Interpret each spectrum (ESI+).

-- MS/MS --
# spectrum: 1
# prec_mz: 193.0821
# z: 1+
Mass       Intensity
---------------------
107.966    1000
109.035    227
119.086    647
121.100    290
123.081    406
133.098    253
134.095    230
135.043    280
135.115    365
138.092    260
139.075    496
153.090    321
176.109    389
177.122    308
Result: No confident formula. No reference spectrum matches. RT = 16.3 min

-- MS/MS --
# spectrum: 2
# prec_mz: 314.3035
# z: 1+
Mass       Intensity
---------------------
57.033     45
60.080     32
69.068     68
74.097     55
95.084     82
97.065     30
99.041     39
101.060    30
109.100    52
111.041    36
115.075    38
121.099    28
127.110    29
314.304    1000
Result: Small ions: 109.100 C8H13+, 101.060 C5H9O2+, 97.065 C6H9O+, 74.097 C4H12N+, 60.080 C3H10N+, 57.033 C3H5O+. No confident formula. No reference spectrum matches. RT = 16.5 min

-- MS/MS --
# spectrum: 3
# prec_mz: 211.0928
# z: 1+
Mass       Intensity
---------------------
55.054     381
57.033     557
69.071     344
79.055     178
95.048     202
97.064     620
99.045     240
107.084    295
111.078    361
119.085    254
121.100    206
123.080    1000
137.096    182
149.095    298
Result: Small ions: 69.071 C5H9+, 57.033 C3H5O+, 55.054 C4H7+. No confident formula. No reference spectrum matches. RT = 16.7 min

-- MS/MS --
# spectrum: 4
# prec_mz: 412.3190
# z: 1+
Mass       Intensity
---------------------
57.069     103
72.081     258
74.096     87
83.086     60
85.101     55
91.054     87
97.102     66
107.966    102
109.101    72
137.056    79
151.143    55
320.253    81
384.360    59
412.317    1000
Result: Small ions: 109.101 C8H13+, 97.102 C7H13+, 91.054 C7H7+, 85.101 C6H13+, 83.086 C6H11+, 74.096 C4H12N+, 72.081 C4H10N+, 57.069 C4H9+. Possible markers: 91.054 (benzyl or tropylium). No confident formula. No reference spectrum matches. RT = 16.8 min

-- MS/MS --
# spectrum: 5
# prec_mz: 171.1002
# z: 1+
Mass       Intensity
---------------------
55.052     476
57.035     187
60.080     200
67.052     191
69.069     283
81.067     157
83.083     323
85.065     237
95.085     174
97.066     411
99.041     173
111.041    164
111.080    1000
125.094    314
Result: Precursor loses CH2O2 to 125.094. Small ions: 97.066 C6H9O+, 69.069 C5H9+, 60.080 C3H10N+. No confident formula. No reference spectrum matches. RT = 16.9 min

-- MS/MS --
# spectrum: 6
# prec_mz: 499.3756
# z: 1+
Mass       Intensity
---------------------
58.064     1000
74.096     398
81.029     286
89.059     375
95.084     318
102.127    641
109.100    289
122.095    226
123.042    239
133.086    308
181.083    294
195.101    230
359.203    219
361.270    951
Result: Small ions: 109.100 C8H13+, 102.127 C6H16N+, 89.059 C4H9O2+, 74.096 C4H12N+, 58.064 C3H8N+. Possible markers: 89.059 (polyethylene glycol unit). No confident formula. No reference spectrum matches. RT = 17.0 min

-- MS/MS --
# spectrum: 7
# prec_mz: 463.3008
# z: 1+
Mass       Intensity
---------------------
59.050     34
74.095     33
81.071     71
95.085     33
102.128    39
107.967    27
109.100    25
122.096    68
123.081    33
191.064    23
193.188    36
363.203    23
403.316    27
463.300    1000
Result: Small ions: 123.081 C8H11O+, 122.096 C8H12N+, 109.100 C8H13+, 102.128 C6H16N+, 95.085 C7H11+, 81.071 C6H9+, 59.050 C3H7O+. Tentative formulas, best first: C26H43N2O3S+ (68% of fragment height). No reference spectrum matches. RT = 17.1 min

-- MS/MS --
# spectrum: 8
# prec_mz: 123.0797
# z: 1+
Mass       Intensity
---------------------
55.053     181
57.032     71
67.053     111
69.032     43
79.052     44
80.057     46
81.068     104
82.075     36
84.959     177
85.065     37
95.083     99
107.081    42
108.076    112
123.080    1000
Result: Precursor loses CO to 95.083, C2H2O to 81.068. Small ions: 67.053 C5H7+. No confident formula. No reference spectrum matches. RT = 17.1 min

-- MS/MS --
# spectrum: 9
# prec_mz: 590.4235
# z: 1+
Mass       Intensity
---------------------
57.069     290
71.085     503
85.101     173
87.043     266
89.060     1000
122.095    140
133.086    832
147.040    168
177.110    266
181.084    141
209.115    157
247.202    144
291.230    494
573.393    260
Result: Precursor loses NH3 to 573.393. Small ions: 133.086 C6H13O3+, 89.060 C4H9O2+, 87.043 C4H7O2+, 85.101 C6H13+, 71.085 C5H11+, 57.069 C4H9+. Possible markers: 133.086 (polyethylene glycol unit), 89.060 (polyethylene glycol unit). No confident formula. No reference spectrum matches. RT = 17.2 min

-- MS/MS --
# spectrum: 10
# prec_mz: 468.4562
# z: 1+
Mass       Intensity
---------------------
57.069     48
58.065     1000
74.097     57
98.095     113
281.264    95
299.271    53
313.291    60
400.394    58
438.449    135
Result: Small ions: 98.095 C6H12N+, 58.065 C3H8N+. Tentative formulas, best first: C33H58N+ (42% of fragment height). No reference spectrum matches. RT = 17.3 min

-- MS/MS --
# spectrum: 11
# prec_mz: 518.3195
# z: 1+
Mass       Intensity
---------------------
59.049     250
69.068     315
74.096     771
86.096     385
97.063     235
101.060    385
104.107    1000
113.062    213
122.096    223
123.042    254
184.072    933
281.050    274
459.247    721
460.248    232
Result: Small ions: 122.096 C8H12N+, 104.107 C5H14NO+, 86.096 C5H12N+, 74.096 C4H12N+, 59.049 C3H7O+. Possible markers: 104.107 (choline). No confident formula. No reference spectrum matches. RT = 17.8 min

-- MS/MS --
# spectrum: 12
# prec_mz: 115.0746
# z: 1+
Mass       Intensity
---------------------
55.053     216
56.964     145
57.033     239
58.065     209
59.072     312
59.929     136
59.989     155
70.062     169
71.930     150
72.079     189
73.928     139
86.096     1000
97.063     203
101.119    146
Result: Precursor loses H2O to 97.063, C2H4O2 to 55.053. Small ions: 58.065 C3H8N+, 57.033 C3H5O+. No confident formula. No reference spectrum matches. RT = 17.9 min

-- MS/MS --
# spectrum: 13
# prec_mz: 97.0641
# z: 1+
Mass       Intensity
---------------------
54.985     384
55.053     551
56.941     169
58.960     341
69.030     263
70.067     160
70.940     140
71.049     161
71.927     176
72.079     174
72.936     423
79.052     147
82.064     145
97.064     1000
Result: Precursor loses H2O to 79.052, C2H2O to 55.053. No confident formula. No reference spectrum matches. RT = 18.1 min

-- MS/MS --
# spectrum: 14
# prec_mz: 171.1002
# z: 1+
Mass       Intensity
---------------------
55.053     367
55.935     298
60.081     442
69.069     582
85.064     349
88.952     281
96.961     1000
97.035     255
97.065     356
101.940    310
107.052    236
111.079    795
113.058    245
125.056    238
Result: Precursor loses C2H4O2 to 111.079. Small ions: 60.081 C3H10N+. No confident formula. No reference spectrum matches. RT = 18.2 min

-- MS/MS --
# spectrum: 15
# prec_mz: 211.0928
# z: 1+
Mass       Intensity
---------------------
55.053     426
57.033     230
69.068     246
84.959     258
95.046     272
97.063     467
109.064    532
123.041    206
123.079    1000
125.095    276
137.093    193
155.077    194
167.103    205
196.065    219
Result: Precursor loses CO2 to 167.103. Small ions: 57.033 C3H5O+, 55.053 C4H7+. No confident formula. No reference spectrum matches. RT = 18.2 min

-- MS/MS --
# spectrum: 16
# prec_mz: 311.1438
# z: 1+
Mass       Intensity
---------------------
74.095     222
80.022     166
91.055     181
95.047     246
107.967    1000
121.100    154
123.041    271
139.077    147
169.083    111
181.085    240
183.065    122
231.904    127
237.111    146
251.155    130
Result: Small ions: 121.100 C9H13+, 91.055 C7H7+, 74.095 C4H12N+. Possible markers: 91.055 (benzyl or tropylium). No confident formula. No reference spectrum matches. RT = 18.3 min

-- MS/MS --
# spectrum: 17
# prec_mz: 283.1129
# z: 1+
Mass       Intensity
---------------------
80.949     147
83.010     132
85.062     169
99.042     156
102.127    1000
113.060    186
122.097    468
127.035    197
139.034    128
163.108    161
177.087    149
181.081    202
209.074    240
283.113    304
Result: Small ions: 122.097 C8H12N+, 113.060 C6H9O2+. No confident formula. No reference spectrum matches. RT = 18.3 min

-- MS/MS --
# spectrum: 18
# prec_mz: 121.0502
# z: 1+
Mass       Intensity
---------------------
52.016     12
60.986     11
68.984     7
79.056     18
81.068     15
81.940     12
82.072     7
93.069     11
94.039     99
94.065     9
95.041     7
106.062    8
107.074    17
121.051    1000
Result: Precursor loses HCN to 94.039. Small ions: 94.039 C4H4N3+. No confident formula. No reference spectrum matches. RT = 18.7 min

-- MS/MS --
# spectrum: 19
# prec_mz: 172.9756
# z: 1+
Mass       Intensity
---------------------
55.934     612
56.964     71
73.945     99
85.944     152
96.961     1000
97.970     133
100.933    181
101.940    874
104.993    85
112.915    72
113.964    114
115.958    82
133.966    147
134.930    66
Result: Likely inorganic or metal-containing ion. (p = 0.80). RT = 19.0 min

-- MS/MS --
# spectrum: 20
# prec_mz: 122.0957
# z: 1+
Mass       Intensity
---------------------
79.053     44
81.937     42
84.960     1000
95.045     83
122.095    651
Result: Best ion formula, uncertain: C8H12N+. RT = 19.2 min

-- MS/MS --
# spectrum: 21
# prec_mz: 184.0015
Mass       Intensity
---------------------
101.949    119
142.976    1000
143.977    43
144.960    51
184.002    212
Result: Likely inorganic or metal-containing ion. (p = 0.80). RT = 19.6 min

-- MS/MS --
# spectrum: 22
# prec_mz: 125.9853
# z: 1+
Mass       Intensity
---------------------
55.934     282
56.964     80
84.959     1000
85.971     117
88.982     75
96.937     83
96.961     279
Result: Likely inorganic or metal-containing ion. (p = 0.80). RT = 19.8 min

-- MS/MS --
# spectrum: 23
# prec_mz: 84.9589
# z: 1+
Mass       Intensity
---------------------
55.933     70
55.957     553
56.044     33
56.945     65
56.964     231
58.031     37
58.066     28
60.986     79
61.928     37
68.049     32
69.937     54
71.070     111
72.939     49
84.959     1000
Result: Likely inorganic or metal-containing ion. (p = 0.80). RT = 20.0 min

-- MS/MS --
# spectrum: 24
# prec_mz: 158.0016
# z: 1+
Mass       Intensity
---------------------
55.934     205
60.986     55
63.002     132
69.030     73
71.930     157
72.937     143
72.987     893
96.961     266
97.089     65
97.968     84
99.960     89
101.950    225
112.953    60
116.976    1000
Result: Likely inorganic or metal-containing ion. (p = 0.80). RT = 20.1 min

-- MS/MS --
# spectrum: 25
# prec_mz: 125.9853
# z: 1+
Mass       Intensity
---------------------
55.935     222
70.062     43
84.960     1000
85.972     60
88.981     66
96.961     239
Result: Likely inorganic or metal-containing ion. (p = 0.80). RT = 20.4 min

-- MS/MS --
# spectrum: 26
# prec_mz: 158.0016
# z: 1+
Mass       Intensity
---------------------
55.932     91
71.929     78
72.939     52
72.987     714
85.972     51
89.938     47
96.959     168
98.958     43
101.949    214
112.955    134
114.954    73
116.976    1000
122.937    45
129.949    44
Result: Likely inorganic or metal-containing ion. (p = 0.80). RT = 20.7 min

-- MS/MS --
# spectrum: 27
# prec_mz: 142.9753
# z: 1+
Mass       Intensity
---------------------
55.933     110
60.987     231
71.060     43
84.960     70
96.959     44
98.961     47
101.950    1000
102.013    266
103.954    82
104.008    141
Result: Likely inorganic or metal-containing ion. (p = 0.80). RT = 21.4 min

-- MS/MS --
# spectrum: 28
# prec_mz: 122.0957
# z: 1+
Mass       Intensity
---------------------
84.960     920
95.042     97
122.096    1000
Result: Best ion formula, uncertain: C8H12N+. RT = 21.4 min

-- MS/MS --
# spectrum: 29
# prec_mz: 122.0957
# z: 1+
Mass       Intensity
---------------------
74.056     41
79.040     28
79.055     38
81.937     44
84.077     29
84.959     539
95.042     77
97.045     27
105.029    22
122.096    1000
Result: Best ion formula, uncertain: C8H12N+. RT = 21.9 min

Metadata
Species named by the depositors: Homo sapiens
Mass spectrometer: 6545 Q-TOF LC/MS
Project: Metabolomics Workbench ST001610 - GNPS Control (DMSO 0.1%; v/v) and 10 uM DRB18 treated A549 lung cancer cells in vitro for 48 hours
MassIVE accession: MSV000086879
